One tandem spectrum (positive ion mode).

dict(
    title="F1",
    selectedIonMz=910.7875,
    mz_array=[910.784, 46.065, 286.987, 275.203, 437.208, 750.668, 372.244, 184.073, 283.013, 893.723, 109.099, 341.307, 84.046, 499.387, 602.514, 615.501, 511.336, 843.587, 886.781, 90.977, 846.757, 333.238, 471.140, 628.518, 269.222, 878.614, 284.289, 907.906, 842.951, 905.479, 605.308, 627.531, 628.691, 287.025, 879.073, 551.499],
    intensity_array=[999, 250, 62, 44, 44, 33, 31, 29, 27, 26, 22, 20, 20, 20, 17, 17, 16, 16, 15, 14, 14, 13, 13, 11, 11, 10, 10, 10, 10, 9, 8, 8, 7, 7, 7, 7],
    label=["C58H104NO6+ (precursor)", "", "", "", "", "C50H88NO3+", "", "", "", "", "", "", "", "", "C38H68NO4+", "C39H67O5+", "", "", "", "", "C53H100NO6+ (C5H4 lost)", "", "", "", "", "", "", "", "", "", "", "", "", "", "", ""]
)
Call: Best ion formula, uncertain: C58H104NO6+.

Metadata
Organism: Homo sapiens
Mass spectrometer: 6545 Q-TOF LC/MS
Title: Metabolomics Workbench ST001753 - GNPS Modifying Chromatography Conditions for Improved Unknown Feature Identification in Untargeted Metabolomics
